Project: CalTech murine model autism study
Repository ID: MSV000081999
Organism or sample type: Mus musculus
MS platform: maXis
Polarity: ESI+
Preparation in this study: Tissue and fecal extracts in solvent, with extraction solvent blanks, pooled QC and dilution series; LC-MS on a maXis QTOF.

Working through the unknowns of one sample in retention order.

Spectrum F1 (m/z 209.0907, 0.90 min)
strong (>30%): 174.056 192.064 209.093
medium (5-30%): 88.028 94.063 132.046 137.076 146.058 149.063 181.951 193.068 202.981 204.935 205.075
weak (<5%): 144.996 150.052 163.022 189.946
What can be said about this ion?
Ion C10H13N2O3+, likely [M+H]+ of C10H12N2O3; structure open. This scan alone may not settle the call. (p = 0.73).
Structure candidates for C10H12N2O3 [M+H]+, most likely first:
  Kynurenine, Nc1ccccc1C(=O)CC(N)C(=O)O, p=27%
  something else, p=73%
Assigned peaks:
  174.056 = C10H8NO2+ (loss of H2O + NH3)
  192.064 = C10H10NO3+ (loss of NH3)
  209.093 = C10H13N2O3+ precursor

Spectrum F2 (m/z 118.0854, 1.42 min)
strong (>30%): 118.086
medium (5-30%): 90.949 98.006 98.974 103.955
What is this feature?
Tentative composition C5H12NO2+.

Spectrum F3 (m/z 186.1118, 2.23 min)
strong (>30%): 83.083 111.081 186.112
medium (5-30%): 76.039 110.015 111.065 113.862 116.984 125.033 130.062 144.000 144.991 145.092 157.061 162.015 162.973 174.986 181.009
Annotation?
Ion C9H16NO3+, likely [M+H]+ of C9H15NO3; structure open.

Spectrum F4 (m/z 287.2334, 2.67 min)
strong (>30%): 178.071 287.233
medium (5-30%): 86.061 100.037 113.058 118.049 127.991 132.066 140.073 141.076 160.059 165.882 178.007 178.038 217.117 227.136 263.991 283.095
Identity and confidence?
Tentative composition C15H31N2O3+. This scan alone may not settle the call.

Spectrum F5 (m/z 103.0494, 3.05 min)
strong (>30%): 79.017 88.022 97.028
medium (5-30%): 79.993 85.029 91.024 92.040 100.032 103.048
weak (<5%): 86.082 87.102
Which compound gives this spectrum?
Tentative composition C3H7N2O2+. This scan alone may not settle the call. Much of the strong signal is not assigned to this ion.

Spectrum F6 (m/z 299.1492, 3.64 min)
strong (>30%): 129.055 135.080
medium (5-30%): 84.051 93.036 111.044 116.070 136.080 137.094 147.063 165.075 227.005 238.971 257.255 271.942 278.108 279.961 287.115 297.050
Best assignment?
Tentative composition C15H23O6+. Much of the strong signal is not assigned to this ion.

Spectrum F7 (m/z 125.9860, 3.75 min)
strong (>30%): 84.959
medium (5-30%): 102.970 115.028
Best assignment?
Likely calcium adduct ion: CaC3H4NO2+. This scan alone may not settle the call. (p = 0.69)

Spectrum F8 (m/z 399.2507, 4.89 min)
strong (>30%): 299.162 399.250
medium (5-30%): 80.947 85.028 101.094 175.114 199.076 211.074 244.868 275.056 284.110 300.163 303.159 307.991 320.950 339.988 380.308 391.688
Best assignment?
Tentatively Tri(butoxyethyl)phosphate, CCCCOCCOP(=O)(OCCOCCCC)OCCOCCCC or a related isomer (C18H39O7P, [M+H]+). Class: Organic phosphoric acids and derivatives. (p = 0.68).
Structure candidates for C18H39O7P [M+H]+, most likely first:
  Tri(butoxyethyl)phosphate, CCCCOCCOP(=O)(OCCOCCCC)OCCOCCCC, p=64%
  tris[1-(2-methylpropoxy)ethyl] phosphate, CC(C)COC(C)OP(=O)(OC(C)OCC(C)C)OC(C)OCC(C)C, p=6%
  something else, p=30%
Assigned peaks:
  85.028 = C4H5O2+
  299.162 = C12H28O6P+
  399.250 = C18H40O7P+ precursor

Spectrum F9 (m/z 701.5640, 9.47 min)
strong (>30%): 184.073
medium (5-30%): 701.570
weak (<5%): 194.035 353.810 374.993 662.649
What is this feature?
Ion C39H78N2O6P+, likely [M+H]+ of C39H77N2O6P; structure open. This scan alone may not settle the call. (p = 0.92).
Assigned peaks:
  184.073 = C5H15NO4P+

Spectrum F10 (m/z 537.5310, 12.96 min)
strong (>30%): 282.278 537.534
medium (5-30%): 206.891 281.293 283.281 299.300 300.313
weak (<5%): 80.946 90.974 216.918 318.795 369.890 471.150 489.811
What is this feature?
Tentatively N-[2-(hexadecanoylamino)ethyl]hexadecanamide, CCCCCCCCCCCCCCCC(=O)NCCNC(=O)CCCCCCCCCCCCCCC or a related isomer (C34H68N2O2, [M+H]+). Class: Fatty Acyls. This scan alone may not settle the call. (p = 0.66).
Structure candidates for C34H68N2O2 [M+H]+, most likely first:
  N-[2-(hexadecanoylamino)ethyl]hexadecanamide, CCCCCCCCCCCCCCCC(=O)NCCNC(=O)CCCCCCCCCCCCCCC, p=66%
  something else, p=34%
Assigned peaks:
  281.293 = C18H37N2+
  282.278 = C18H36NO+
  537.534 = C34H69N2O2+ precursor
